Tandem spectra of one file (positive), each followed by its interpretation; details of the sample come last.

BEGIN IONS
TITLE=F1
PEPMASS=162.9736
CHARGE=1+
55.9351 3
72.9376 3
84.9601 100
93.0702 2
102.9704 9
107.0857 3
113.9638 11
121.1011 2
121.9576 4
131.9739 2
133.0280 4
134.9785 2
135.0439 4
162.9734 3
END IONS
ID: Reads as inorganic or metal-containing ion. It comes off at 191 s.

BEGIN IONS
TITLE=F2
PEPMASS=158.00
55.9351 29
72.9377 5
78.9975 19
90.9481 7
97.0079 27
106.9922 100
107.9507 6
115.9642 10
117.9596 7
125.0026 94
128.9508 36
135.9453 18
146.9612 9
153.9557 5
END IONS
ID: Reads as inorganic or metal-containing ion. It comes off at 198 s.

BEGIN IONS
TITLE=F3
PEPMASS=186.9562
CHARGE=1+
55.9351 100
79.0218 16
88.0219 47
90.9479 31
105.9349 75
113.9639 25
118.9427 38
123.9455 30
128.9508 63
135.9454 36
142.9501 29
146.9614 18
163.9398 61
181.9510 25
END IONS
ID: Reads as inorganic or metal-containing ion. It comes off at 188 s.

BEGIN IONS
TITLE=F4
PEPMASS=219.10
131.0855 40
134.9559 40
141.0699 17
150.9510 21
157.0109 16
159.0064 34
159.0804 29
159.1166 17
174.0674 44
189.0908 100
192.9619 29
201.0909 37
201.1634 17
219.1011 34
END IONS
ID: By mass alone: 159.0804 C11H11O+, 141.0699 C11H9+, 131.0855 C10H11+. No confident formula. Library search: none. It comes off at 200 s.

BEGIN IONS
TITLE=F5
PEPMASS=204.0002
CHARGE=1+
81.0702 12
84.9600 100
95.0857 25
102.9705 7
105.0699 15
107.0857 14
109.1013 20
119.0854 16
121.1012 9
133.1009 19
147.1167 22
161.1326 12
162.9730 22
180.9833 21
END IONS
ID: Probably not a sample metabolite as such: calcium adduct ion, CaC5H10NO3S+. It comes off at 189 s.

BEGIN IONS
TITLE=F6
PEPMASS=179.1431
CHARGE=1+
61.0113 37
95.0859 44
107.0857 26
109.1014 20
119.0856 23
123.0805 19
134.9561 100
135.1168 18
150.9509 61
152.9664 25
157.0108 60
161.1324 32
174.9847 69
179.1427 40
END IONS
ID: By mass alone: 161.1324 C12H17+, 107.0857 C8H11+, 95.0859 C7H11+. No confident formula. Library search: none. It comes off at 182 s.

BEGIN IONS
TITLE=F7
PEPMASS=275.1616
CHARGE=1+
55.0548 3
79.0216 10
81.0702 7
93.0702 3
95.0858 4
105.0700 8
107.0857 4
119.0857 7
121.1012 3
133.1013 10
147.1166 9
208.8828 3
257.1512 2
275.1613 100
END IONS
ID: By mass alone: 147.1166 C11H15+, 105.0700 C8H9+, 81.0702 C6H9+. No confident formula. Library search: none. It comes off at 192 s.

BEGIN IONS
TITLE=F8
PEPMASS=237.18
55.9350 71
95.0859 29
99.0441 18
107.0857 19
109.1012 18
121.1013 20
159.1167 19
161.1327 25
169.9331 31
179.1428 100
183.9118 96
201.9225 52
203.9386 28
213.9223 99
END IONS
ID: No confident formula. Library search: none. It comes off at 187 s.

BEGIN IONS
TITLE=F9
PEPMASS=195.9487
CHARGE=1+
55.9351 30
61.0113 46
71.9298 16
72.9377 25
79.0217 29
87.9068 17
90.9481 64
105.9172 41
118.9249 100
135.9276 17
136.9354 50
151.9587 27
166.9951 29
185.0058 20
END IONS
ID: Reads as inorganic or metal-containing ion. It comes off at 197 s.

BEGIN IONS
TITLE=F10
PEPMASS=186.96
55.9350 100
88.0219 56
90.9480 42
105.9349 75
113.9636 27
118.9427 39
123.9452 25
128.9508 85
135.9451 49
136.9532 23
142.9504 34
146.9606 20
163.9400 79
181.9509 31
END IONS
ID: Reads as inorganic or metal-containing ion. It comes off at 192 s.

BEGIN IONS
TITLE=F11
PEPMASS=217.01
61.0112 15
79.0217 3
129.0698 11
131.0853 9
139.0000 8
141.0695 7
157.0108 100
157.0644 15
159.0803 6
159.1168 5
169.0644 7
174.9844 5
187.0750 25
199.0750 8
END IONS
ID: No confident formula. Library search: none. It comes off at 203 s.

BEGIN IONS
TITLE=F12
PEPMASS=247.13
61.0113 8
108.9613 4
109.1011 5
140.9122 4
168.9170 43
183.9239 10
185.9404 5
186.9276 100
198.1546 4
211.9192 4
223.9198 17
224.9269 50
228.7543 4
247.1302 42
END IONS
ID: Reads as inorganic or metal-containing ion. It comes off at 181 s.

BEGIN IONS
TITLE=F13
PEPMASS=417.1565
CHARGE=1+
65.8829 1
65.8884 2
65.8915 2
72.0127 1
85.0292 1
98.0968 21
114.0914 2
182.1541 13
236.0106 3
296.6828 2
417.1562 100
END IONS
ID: By mass alone: 114.0914 C6H12NO+, 98.0968 C6H12N+. No confident formula. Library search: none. It comes off at 192 s.

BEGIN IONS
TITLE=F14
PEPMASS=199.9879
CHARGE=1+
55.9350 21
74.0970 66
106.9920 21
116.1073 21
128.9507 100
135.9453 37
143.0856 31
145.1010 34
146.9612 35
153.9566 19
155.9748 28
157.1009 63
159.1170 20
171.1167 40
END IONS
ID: Probably not a sample metabolite as such: iron adduct ion, FeC5H8N2O3+. It comes off at 195 s.

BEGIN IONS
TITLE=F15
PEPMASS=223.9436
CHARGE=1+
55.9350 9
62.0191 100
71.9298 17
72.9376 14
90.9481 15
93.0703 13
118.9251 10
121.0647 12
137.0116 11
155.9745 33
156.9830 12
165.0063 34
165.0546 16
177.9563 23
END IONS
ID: Reads as inorganic or metal-containing ion. This scan alone may not settle the call. It comes off at 196 s.

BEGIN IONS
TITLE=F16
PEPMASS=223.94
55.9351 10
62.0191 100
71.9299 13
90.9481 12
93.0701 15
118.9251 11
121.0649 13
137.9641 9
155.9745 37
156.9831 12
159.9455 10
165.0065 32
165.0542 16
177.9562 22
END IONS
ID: No confident formula. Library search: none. It comes off at 200 s.

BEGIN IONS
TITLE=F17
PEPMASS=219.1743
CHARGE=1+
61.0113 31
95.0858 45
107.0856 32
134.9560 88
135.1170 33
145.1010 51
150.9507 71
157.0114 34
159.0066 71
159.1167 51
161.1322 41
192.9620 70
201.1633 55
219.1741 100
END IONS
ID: By mass alone: 159.1167 C12H15+, 145.1010 C11H13+, 95.0858 C7H11+. No confident formula. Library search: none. It comes off at 204 s.

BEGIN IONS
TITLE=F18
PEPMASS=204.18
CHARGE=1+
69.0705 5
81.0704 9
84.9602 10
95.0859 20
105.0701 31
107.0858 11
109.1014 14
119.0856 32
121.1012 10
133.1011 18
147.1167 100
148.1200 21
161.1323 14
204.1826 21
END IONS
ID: No confident formula. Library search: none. It comes off at 201 s.

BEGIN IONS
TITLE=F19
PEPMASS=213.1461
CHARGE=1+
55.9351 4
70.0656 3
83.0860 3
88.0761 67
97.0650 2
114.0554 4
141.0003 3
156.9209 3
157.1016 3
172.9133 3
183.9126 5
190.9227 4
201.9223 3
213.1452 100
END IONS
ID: No confident formula. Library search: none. It comes off at 202 s.

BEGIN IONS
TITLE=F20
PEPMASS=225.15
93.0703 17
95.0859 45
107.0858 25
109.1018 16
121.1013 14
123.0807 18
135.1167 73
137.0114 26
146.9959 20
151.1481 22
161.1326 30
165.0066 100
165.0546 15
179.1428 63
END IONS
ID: By mass alone: 161.1326 C12H17+, 135.1167 C10H15+, 95.0859 C7H11+. No confident formula. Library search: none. It comes off at 182 s.

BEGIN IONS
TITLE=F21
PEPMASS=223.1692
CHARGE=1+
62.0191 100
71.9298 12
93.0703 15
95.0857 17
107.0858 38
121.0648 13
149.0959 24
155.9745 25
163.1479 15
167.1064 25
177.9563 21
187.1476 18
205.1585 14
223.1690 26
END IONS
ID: By mass alone: 149.0959 C10H13O+, 107.0858 C8H11+, 95.0857 C7H11+. No confident formula. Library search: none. It comes off at 187 s.

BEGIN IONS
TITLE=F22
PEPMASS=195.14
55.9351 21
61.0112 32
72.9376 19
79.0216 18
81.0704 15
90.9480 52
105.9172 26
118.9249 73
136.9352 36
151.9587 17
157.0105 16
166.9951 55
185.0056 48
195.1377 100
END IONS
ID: By mass alone: 81.0704 C6H9+. No confident formula. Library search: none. It comes off at 203 s.

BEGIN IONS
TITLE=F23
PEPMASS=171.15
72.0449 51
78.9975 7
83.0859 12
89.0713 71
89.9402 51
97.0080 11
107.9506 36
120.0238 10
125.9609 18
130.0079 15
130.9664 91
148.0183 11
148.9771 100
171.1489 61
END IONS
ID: By mass alone: 89.0713 C3H9N2O+, 83.0859 C6H11+, 72.0449 C3H6NO+. No confident formula. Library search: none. It comes off at 197 s.

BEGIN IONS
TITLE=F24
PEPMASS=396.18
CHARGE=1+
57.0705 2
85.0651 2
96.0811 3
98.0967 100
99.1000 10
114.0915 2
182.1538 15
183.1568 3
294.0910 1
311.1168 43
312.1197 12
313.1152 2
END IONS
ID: By mass alone: 98.0967 C6H12N+. No confident formula. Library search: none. It comes off at 195 s.

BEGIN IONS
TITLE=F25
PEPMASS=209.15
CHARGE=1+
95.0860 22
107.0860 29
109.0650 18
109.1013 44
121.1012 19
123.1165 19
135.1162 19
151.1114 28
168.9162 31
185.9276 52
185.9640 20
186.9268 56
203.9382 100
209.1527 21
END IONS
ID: No confident formula. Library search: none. It comes off at 181 s.

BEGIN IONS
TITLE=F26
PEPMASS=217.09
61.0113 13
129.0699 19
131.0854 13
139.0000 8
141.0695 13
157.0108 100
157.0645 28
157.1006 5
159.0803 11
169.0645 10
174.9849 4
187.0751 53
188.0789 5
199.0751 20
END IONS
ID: No confident formula. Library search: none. It comes off at 191 s.

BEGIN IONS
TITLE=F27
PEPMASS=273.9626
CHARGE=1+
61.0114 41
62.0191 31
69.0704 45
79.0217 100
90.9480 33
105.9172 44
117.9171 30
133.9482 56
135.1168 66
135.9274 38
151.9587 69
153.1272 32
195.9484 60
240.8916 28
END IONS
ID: Reads as inorganic or metal-containing ion. It comes off at 181 s.

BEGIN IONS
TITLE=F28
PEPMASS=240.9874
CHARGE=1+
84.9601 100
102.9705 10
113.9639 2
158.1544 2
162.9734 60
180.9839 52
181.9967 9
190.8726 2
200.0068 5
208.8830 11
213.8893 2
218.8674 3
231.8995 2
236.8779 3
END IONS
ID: Reads as inorganic or metal-containing ion. It comes off at 199 s.

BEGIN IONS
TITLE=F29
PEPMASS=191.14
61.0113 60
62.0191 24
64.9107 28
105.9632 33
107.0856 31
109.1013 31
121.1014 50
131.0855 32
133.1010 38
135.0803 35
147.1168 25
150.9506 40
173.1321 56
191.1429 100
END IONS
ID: By mass alone: 147.1168 C11H15+, 131.0855 C10H11+, 109.1013 C8H13+. No confident formula. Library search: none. It comes off at 181 s.

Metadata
Organism: Euphorbiaceae
Mass spectrometer: Q-Exactive Plus
Preparation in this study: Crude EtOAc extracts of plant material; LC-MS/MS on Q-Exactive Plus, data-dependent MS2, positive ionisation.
Method: Q-Exactive Plus, ddMS2, positive mode
Extract: ethyl acetate
Material: plant crude extract
Setting: New Caledonia
Project: New Caledonian Euphorbiaceae part2
